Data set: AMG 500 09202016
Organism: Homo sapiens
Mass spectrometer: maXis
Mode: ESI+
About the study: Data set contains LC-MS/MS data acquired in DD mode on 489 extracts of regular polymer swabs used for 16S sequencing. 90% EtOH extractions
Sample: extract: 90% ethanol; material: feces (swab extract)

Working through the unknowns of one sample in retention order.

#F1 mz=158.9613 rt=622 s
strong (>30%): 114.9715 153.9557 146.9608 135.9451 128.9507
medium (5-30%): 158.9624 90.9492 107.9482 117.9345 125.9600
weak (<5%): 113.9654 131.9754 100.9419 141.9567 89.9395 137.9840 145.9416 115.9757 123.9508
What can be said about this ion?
Reads as inorganic or metal-containing ion. Confidence 0.80.

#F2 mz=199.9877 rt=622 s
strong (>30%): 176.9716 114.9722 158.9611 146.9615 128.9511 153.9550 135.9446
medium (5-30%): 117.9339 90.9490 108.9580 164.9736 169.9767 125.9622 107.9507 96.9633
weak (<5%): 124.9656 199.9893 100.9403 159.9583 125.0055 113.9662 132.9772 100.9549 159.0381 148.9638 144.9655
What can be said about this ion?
Reads as inorganic or metal-containing ion. Confidence 0.80.

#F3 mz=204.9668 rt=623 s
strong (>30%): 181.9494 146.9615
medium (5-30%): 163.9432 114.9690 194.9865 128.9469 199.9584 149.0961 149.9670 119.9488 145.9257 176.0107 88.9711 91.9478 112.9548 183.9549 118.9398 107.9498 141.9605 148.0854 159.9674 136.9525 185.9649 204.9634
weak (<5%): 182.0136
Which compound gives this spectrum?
Reads as inorganic or metal-containing ion. A better scan would help confirm this. Confidence 0.78.

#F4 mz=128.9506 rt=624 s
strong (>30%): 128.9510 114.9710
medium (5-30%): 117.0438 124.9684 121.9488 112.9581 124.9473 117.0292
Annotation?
Best ion formula, uncertain: C2H3Cl2O2+. A better scan would help confirm this. Some main peaks are unassigned, so the spectrum may be mixed.

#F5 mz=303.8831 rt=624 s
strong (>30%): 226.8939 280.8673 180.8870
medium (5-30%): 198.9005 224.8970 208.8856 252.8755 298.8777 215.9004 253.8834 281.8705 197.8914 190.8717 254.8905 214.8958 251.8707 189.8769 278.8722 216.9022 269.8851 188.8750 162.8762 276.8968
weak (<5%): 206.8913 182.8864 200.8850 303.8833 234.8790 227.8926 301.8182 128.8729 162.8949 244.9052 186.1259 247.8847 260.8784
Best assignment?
Reads as inorganic or metal-containing ion. Confidence 0.80.

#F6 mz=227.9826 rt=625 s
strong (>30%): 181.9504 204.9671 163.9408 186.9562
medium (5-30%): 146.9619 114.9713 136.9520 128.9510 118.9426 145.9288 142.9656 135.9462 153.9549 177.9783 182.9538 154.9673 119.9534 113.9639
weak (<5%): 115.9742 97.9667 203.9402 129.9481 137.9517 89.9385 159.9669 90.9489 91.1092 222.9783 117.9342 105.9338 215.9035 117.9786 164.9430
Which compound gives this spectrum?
Reads as inorganic or metal-containing ion. Confidence 0.80.

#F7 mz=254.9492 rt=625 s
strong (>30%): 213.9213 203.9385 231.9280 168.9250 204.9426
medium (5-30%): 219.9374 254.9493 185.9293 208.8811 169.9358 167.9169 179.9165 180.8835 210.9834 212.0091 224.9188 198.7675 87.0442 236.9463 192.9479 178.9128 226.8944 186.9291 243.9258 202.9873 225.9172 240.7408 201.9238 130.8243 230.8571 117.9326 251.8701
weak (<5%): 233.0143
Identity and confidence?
Best ion formula, uncertain: C7H6Cl3N2O2+.

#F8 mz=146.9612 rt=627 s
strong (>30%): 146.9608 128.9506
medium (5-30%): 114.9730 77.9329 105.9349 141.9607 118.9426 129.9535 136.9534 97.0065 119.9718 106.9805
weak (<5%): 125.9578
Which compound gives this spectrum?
Reads as inorganic or metal-containing ion. Confidence 0.80.

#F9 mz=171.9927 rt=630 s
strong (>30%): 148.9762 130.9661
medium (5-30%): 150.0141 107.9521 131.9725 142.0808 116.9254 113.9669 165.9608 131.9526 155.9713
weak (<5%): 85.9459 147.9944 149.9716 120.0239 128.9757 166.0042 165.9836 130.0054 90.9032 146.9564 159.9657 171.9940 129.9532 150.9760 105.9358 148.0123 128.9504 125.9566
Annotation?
Reads as inorganic or metal-containing ion. A better scan would help confirm this. Confidence 0.78.

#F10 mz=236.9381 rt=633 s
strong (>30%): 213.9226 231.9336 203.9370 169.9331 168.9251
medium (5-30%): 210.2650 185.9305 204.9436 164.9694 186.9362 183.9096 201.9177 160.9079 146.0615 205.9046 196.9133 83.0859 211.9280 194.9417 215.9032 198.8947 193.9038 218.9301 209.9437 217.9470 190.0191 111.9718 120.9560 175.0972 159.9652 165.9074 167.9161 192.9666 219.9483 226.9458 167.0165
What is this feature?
Reads as inorganic or metal-containing ion. Confidence 0.80.

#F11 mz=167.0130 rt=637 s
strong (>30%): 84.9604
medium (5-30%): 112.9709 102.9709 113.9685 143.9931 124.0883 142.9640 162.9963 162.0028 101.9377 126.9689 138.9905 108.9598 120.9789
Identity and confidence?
Reads as inorganic or metal-containing ion. A better scan would help confirm this. Confidence 0.78.

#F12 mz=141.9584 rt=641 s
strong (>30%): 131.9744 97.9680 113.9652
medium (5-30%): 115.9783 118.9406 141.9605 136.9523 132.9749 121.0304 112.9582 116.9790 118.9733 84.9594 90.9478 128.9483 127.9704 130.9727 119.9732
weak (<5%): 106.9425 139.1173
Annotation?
Reads as inorganic or metal-containing ion. Confidence 0.80.

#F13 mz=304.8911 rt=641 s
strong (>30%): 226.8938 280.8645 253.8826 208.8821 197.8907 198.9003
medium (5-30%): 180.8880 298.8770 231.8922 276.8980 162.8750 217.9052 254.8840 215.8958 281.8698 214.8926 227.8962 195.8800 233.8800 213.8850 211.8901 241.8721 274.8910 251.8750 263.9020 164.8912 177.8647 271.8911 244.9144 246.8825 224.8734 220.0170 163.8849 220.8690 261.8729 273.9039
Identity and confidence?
Reads as inorganic or metal-containing ion. Confidence 0.80.

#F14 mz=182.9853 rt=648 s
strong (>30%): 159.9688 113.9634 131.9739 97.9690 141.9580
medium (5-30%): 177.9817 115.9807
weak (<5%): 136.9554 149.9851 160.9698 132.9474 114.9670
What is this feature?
Reads as inorganic or metal-containing ion. Confidence 0.80.

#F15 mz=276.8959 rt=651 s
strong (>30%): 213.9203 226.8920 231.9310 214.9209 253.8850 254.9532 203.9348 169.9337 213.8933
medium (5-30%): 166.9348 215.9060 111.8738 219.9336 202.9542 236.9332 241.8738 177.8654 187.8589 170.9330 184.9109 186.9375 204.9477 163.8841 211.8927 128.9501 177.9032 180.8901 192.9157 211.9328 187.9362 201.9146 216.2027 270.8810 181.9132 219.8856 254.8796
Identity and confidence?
Reads as inorganic or metal-containing ion. A better scan would help confirm this. Confidence 0.73.

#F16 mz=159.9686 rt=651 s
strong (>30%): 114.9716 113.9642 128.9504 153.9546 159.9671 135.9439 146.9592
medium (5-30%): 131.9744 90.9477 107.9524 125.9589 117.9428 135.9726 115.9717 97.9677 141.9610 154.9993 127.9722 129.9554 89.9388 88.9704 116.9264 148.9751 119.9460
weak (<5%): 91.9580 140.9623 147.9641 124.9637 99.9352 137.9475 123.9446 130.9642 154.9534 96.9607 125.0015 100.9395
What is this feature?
Reads as inorganic or metal-containing ion. Confidence 0.80.
